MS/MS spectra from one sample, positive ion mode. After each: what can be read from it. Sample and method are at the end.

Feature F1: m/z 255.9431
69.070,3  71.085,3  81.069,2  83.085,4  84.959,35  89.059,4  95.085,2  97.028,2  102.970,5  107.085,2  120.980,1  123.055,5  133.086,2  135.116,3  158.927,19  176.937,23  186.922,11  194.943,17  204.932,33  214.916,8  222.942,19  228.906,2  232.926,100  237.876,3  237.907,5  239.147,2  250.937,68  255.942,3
Likely inorganic or metal-containing ion. RT = 0.9 min

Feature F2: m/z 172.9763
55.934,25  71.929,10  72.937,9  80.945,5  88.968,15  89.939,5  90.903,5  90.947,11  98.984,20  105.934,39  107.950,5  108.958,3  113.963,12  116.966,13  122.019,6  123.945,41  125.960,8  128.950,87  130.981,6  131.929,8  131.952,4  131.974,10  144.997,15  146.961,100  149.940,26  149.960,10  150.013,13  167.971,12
Likely inorganic or metal-containing ion. RT = 0.9 min

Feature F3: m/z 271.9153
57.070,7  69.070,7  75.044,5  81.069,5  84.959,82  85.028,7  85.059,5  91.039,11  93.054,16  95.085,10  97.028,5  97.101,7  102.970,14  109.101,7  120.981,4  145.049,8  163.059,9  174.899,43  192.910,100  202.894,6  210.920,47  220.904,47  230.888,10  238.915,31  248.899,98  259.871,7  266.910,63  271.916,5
Likely inorganic or metal-containing ion. RT = 0.9 min

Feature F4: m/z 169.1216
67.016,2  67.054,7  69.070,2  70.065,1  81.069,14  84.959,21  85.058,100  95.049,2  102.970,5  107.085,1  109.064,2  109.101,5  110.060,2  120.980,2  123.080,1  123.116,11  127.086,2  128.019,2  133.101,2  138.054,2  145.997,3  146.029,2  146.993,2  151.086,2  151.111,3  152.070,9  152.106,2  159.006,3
Likely formula C10H16O2 ([M+H]+, ion C10H17O2+). Much of the strong signal is not assigned to this ion. RT = 0.9 min

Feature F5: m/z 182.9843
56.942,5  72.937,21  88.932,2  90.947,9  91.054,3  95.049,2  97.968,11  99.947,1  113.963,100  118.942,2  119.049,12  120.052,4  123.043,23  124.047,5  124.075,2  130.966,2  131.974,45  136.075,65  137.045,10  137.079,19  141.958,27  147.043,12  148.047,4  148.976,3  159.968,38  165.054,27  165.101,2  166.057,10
Probably not a sample metabolite as such: iron adduct ion, FeC5H7N2O2+. RT = 0.9 min

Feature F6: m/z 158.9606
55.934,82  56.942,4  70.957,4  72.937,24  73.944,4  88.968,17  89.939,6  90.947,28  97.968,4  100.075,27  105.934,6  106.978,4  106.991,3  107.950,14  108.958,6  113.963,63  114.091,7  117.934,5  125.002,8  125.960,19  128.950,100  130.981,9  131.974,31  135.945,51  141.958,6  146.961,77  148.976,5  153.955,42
Likely inorganic or metal-containing ion. RT = 0.9 min

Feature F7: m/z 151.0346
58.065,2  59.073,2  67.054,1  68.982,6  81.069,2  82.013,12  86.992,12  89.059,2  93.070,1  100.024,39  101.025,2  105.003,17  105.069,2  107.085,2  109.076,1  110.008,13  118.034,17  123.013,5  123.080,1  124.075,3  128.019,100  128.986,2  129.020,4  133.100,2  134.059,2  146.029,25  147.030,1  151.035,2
Probably not a sample metabolite as such: magnesium adduct ion, MgC5H7N2O2+. RT = 0.9 min

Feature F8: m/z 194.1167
58.065,12(C3H8N+)  89.059,1  107.049,1  120.044,1  135.043,38(C8H7O2+ (C3H9N lost))  138.066,1  141.970,2  142.977,1  149.059,1  150.090,1  170.972,3  176.069,1  176.105,1  194.117,100(C11H16NO2+ (precursor))
Tentatively (4-carboxyphenyl)methyl-trimethylazanium, C[N+](C)(C)Cc1ccc(C(=O)O)cc1 or a related isomer (C11H16NO2, [M]+). RT = 0.9 min.
Possible structures for C11H16NO2 [M]+ (probability): (4-carboxyphenyl)methyl-trimethylazanium, C[N+](C)(C)Cc1ccc(C(=O)O)cc1 38% | (3-carboxyphenyl)methyl-trimethylazanium, C[N+](C)(C)Cc1cccc(C(=O)O)c1 6% | not listed 56%

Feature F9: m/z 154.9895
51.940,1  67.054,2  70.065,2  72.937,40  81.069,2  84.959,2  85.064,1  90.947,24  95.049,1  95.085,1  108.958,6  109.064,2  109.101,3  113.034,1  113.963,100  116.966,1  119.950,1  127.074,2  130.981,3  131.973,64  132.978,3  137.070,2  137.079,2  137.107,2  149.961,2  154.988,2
Likely inorganic or metal-containing ion. RT = 0.9 min

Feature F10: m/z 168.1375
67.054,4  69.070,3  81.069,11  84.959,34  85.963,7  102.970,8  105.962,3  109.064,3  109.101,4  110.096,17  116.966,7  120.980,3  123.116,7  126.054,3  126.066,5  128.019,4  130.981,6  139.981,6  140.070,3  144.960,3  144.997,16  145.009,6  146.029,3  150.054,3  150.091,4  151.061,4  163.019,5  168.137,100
Ion formula C10H18NO+; adduct and structure open. RT = 1.0 min

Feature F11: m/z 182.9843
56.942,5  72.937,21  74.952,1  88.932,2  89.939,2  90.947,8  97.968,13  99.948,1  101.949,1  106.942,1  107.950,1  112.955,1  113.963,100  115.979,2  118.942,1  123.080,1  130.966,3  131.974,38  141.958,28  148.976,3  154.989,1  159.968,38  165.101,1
Likely inorganic or metal-containing ion. RT = 1.0 min

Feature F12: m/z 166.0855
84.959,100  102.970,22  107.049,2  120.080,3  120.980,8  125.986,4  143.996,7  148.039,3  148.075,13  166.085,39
Ion formula C9H12NO2+; adduct and structure open. Much of the strong signal is not assigned to this ion. RT = 1.0 min

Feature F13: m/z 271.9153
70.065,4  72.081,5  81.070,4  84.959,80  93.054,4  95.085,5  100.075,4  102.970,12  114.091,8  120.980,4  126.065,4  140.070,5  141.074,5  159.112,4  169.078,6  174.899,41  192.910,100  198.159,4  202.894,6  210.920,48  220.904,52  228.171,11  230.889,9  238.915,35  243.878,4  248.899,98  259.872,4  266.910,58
Likely inorganic or metal-containing ion. RT = 1.0 min

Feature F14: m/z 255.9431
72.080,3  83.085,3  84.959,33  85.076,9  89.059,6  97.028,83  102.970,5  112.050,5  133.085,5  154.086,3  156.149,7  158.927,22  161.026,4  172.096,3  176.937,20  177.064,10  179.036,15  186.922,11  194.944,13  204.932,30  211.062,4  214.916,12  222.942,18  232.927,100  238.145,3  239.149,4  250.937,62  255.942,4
Likely inorganic or metal-containing ion. RT = 1.0 min

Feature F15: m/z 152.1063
58.065,11(C3H8N+ (C6H6O lost))  59.073,13  83.014,2  87.993,2  94.065,4(C6H8N+ (C3H6O lost))  100.024,3  101.025,8  102.021,4  105.003,2  106.003,5  106.065,3(C7H8N+ (C2H6O lost))  107.000,2  107.959,2  111.009,3  111.968,3  119.035,5  120.032,2  124.075,46(C7H10NO+ (C2H4 lost))  128.019,5  128.986,5  129.020,26  130.016,10  134.059,8  134.096,18(C9H12N+ (H2O lost))  137.083,2  147.030,8  148.026,3  152.106,100(C9H14NO+ (precursor))
Likely formula C9H13NO ([M+H]+, ion C9H14NO+). RT = 1.0 min

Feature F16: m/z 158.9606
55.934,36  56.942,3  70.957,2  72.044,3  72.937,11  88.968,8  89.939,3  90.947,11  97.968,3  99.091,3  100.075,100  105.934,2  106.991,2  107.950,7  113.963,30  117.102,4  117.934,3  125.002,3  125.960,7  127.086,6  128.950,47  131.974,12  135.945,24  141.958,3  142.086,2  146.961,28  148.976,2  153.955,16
Likely inorganic or metal-containing ion. RT = 1.0 min

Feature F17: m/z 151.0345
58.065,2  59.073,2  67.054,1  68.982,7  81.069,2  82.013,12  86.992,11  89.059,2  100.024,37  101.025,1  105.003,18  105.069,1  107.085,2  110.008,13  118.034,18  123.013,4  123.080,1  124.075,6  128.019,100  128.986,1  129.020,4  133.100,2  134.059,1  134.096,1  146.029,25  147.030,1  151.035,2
Probably not a sample metabolite as such: magnesium adduct ion, MgC5H7N2O2+. RT = 1.0 min

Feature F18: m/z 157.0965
70.065,12(C4H8N+ (C3H5NO2 lost))  78.997,1  97.007,5  97.076,2  98.060,2  106.991,8  111.091,2  111.968,1  115.086,100(C5H11N2O+ (C2H2O lost))  115.963,1  116.090,1  125.002,22  126.955,1  139.086,5(C7H11N2O+ (H2O lost))  140.070,1  144.965,1  157.096,11(C7H13N2O2+ (precursor))
Likely formula C7H12N2O2 ([M+H]+, ion C7H13N2O2+). RT = 1.1 min.
Possible structures for C7H12N2O2 [M+H]+ (probability): CC(=O)NC1CCCNC1=O 33% | not listed 67%

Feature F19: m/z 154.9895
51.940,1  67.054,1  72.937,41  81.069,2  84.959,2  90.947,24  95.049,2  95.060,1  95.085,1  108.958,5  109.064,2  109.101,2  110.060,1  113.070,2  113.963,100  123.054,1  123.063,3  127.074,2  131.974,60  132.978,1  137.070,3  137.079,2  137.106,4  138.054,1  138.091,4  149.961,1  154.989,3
Likely inorganic or metal-containing ion. RT = 1.1 min

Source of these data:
Listed for the study as a whole: environmental samples, Synechococcus
Acquired on: Q Exactive Plus
Preparation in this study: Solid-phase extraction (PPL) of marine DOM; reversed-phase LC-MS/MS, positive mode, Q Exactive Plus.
Sample metadata: material: algal extract; method: positive mode MS2, Q Exactive Plus
Title: DOM Inter-Laboratory-LCMS-2021-Lab030
